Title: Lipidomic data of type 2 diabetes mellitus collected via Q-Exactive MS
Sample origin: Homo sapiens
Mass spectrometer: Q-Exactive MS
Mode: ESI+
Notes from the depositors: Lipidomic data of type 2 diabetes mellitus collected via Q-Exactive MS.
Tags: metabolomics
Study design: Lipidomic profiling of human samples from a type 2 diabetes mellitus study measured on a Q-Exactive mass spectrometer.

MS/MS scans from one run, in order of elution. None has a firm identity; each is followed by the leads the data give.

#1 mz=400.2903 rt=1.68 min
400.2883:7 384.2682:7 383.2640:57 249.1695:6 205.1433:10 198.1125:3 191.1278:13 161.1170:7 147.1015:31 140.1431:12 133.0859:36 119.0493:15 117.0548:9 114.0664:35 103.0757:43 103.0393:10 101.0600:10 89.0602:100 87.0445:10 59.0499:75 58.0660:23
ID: Losses from the precursor: NH3 to 383.2640. Tentative composition C18H42NO8+. Class: Organooxygen compounds. (p = 0.81)

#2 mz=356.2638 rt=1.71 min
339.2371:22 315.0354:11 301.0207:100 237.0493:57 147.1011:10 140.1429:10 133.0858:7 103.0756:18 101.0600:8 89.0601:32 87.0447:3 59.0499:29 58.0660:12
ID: Tentative composition C16H38NO7+. A better scan would help confirm this. Much of the strong signal is not assigned to this ion.

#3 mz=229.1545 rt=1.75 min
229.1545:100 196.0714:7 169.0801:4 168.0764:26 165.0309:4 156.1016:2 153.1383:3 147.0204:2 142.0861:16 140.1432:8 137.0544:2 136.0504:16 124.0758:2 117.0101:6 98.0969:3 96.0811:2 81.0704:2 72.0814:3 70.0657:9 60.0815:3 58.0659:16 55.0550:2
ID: Tentative composition C11H21N2O3+.

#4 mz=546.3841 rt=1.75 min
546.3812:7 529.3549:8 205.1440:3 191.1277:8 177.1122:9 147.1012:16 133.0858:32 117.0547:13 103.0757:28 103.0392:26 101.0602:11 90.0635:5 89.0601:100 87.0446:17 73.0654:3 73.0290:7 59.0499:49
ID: Tentative composition C25H56NO11+. Class: Organooxygen compounds. (p = 0.61).
Ranked candidates for C25H52O11 [M+NH4]+: CCCCOCCOCCOCCOCCOCCOCCOCCOCCOCCOCCOC 0.24; none of these 0.76

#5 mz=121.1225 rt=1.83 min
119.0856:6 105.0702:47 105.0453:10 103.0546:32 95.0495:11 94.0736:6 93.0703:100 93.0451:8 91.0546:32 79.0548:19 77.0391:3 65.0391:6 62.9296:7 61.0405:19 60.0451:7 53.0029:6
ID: No formula scored well. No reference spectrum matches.

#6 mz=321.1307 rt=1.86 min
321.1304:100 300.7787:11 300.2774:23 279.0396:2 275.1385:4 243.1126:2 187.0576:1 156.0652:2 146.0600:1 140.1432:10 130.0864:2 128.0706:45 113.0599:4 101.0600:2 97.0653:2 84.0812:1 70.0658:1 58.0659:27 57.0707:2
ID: Tentative composition C12H26KO7+. Another ion of the same compound would help confirm this.

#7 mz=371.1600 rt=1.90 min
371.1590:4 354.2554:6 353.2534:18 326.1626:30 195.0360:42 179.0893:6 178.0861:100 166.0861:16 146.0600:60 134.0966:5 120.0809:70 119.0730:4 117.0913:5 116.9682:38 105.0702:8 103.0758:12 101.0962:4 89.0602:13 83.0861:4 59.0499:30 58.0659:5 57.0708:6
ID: [M+H]+ of C20H22N2O5; probably COC(=O)NC(Cc1ccccc1)C(=O)NC(Cc1ccccc1)C(=O)O or a near isomer. Class: Carboxylic acids and derivatives. (p = 0.74).
Ranked candidates for C20H22N2O5 [M+H]+: COC(=O)NC(Cc1ccccc1)C(=O)NC(Cc1ccccc1)C(=O)O 0.74; none of these 0.26

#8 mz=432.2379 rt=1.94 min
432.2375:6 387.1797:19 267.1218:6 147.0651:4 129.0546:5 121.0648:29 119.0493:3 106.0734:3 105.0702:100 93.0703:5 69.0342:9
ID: Tentative composition C24H34NO6+. (p = 0.85)
